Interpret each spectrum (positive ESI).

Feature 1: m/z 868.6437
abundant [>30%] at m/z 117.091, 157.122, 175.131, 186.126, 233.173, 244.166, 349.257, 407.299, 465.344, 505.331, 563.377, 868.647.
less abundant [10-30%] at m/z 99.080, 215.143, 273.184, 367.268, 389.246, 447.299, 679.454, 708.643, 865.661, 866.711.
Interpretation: Low-mass fragments fit 157.122 C9H17O2+, 117.091 C6H13O2+. Retention 10.4 min.

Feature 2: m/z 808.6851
abundant [>30%] at m/z 283.263 [C18H35O2+].
less abundant [10-30%] at m/z 284.266, 808.695.
low abundance [<10%] at m/z 117.089, 133.086, 177.111, 179.131, 183.210 [C13H27+], 195.102, 239.151, 257.193, 264.281, 279.156, 307.264 [C20H35O2+], 327.292, 328.286, 337.095, 463.284, 742.516, 805.576, 805.634, 806.554.
Interpretation: Tentative composition C45H94NO10+. Confidence 0.59. Retention 10.6 min.
Candidates for C45H90O10 [M+NH4]+, with the chance of each: CCCCCCCCCCCCCCCC(=O)OCCOCCOCCOCCOCCOCCOCCOCCOCCCCCCCCCCCCC 48% | not listed 52%

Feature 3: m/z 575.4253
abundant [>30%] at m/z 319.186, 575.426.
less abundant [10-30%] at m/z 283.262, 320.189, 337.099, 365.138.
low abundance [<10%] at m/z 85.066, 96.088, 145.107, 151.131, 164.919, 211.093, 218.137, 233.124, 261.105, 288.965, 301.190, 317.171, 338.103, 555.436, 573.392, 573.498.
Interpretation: Tentative composition C35H59O6+. This scan alone may not settle the call. Some main peaks are unassigned, so the spectrum may be mixed. Retention 10.4 min.

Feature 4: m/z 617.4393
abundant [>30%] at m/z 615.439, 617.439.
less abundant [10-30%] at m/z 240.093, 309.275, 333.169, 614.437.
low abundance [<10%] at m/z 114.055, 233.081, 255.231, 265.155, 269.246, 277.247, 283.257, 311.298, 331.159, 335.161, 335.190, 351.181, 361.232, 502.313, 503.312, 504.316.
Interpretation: Tentative composition C35H62NaO7+. Another ion of the same compound would help confirm this. Retention 10.4 min.

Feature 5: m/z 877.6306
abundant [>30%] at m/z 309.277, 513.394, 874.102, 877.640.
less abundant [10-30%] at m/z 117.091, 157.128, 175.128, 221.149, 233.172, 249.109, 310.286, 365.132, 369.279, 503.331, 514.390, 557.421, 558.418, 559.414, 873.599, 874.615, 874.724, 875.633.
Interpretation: Low-mass fragments fit 117.091 C6H13O2+. Retention 10.8 min.

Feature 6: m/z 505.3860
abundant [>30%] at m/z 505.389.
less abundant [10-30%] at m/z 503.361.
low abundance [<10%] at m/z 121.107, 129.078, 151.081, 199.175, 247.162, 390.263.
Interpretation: Tentative composition C31H53O5+. This scan alone may not settle the call. Retention 10.4 min.

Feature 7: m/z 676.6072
abundant [>30%] at m/z 283.261 [C18H35O2+], 365.135.
less abundant [10-30%] at m/z 284.267, 337.103.
low abundance [<10%] at m/z 153.092, 226.950, 285.264, 309.277, 311.293, 338.109, 343.213, 348.210, 366.138, 395.250, 421.356, 460.333, 461.355, 471.305, 673.473, 674.484, 674.511, 676.607 [C39H82NO7+ precursor].
Interpretation: [M+NH4]+ of C39H78O7; probably CCCCCCCCCCCCCCCC(=O)OCCOCCOCCOCCOCCOCCCCCCCCCCCCC or a near isomer. Confidence 0.73. Retention 10.8 min.
Candidates for C39H78O7 [M+NH4]+, with the chance of each: CCCCCCCCCCCCCCCC(=O)OCCOCCOCCOCCOCCOCCCCCCCCCCCCC 73% | not listed 27%

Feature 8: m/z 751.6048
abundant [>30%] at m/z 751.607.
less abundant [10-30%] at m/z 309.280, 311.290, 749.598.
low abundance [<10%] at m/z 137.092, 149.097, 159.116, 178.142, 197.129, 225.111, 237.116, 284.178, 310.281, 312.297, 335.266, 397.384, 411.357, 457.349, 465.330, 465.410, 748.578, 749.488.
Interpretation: Low-mass fragments fit 159.116 C12H15+. Retention 10.7 min.

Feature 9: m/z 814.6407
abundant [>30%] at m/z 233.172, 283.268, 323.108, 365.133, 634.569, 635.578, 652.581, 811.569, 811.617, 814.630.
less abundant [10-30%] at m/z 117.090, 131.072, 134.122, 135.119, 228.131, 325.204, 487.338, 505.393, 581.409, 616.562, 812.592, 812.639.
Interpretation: Tentative composition C46H88NO10+. This scan alone may not settle the call. Retention 10.6 min.

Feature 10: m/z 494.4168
abundant [>30%] at m/z 133.101 [C10H13+].
less abundant [10-30%] at m/z 99.044 [C5H7O2+], 119.087, 147.115 [C11H15+], 157.100 [C12H13+], 175.109, 176.116, 193.125, 194.119, 297.277 [C19H37O2+].
low abundance [<10%] at m/z 101.063, 105.036, 105.069 [C8H9+], 115.052, 119.055, 134.104, 142.076, 147.083, 148.120, 155.080, 158.105, 185.155.
Interpretation: Tentative composition C30H56NO4+. This scan alone may not settle the call. Confidence 0.74. Retention 10.7 min.
Candidates for C30H52O4 [M+NH4]+, with the chance of each: MOGROL, CC(CCC(O)C(C)(C)O)C1CCC2(C)C3CC=C4C(CCC(O)C4(C)C)C3(C)C(O)CC12C 12% | not listed 88%

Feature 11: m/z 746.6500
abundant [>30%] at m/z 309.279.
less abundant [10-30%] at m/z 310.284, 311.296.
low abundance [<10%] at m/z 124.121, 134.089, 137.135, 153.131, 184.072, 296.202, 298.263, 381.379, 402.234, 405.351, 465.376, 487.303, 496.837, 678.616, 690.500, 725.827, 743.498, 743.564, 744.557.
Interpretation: Candidate ion formulas, none certain: C43H88NO8+ (41% of fragment height). Retention 10.5 min.

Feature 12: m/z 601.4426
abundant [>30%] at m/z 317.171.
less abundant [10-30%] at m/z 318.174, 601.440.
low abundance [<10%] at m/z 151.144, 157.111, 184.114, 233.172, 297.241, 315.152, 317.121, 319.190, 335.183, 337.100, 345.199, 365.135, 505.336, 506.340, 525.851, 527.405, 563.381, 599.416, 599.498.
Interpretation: Tentative composition C37H61O6+. This scan alone may not settle the call. Some main peaks are unassigned, so the spectrum may be mixed. Retention 10.8 min.

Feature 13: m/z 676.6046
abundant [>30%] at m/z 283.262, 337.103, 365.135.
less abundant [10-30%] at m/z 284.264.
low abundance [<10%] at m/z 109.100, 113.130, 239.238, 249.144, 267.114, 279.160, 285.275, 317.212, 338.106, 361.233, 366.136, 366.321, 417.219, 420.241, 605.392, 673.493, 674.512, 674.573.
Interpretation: Tentative composition C39H82NO7+. Retention 10.6 min.

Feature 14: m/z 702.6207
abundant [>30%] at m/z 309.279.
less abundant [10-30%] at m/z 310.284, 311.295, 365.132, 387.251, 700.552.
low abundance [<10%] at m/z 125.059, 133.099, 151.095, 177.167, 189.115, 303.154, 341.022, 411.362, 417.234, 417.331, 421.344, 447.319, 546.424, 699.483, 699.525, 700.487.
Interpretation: Candidate ion formulas, none certain: C41H84NO7+ (48% of fragment height). Retention 10.7 min.

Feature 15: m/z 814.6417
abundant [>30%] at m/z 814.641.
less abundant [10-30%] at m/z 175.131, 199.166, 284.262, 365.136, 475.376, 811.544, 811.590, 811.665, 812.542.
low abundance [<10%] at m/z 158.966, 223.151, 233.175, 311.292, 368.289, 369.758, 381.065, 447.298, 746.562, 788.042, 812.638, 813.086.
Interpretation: Tentative composition C46H88NO10+. This scan alone may not settle the call. Retention 10.4 min.

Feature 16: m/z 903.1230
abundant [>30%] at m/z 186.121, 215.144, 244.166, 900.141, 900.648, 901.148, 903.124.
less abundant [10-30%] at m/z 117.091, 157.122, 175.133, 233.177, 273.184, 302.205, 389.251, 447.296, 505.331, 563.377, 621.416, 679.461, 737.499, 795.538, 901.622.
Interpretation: Low-mass fragments fit 157.122 C9H17O2+, 117.091 C6H13O2+. Retention 10.8 min.

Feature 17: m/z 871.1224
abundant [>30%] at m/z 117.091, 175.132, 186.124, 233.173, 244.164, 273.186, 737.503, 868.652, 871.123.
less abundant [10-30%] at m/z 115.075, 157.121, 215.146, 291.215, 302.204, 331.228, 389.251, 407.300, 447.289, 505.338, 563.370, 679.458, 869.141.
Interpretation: Low-mass fragments fit 115.075 C6H11O2+. Retention 10.5 min.

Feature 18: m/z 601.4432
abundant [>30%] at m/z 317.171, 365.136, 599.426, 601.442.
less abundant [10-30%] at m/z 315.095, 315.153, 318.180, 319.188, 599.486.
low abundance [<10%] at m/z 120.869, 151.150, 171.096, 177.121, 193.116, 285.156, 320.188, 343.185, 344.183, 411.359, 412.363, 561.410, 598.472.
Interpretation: Tentative composition C37H61O6+. This scan alone may not settle the call. Some main peaks are unassigned, so the spectrum may be mixed. Retention 10.7 min.

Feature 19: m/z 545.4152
abundant [>30%] at m/z 261.146 [C14H22NaO3+].
less abundant [10-30%] at m/z 262.150, 545.419 [C32H58NaO5+ precursor].
low abundance [<10%] at m/z 95.084, 121.100, 125.063, 146.108, 147.116 [C11H15+], 149.092, 152.073, 161.132, 173.131, 210.154, 259.127, 261.926, 283.251, 284.262, 289.180, 289.232, 368.225, 415.281, 450.508.
Interpretation: Tentative composition C32H58NaO5+. Confidence 0.80. Retention 10.5 min.

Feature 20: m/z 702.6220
abundant [>30%] at m/z 309.277 [C20H37O2+].
less abundant [10-30%] at m/z 310.281, 311.293 [C20H39O2+], 387.251, 417.223, 699.549.
low abundance [<10%] at m/z 105.071, 107.083, 133.086, 189.111, 265.208, 309.240 [C19H33O3+], 312.295, 317.174, 358.685, 365.132, 388.253, 403.247, 415.289, 635.454, 699.469, 700.544.
Interpretation: Tentative composition C41H84NO7+. Another ion of the same compound would help confirm this. Confidence 0.67. Retention 10.8 min.

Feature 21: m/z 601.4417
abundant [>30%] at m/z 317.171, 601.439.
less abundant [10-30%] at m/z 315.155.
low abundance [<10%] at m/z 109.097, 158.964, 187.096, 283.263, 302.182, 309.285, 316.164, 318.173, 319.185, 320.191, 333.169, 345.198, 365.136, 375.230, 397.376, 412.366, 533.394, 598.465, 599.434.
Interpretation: Tentative composition C37H61O6+. This scan alone may not settle the call. Some main peaks are unassigned, so the spectrum may be mixed. Retention 10.7 min.

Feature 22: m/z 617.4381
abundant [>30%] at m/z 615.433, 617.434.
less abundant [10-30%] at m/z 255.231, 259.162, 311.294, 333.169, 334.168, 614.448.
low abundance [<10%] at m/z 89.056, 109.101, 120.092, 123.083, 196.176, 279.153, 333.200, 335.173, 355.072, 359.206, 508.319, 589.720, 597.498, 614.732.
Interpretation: Tentative composition C35H62NaO7+. Another ion of the same compound would help confirm this. Retention 10.5 min.

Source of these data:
Organism or sample type: Homo sapiens
Acquired on: maXis
Study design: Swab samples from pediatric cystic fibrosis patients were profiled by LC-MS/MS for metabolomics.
Method: maXis LC-MS/MS
Clinical group: pediatric cystic fibrosis
Dataset: Pediatric CF samples
Keywords: Cystic fibrosis, pediatric
MassIVE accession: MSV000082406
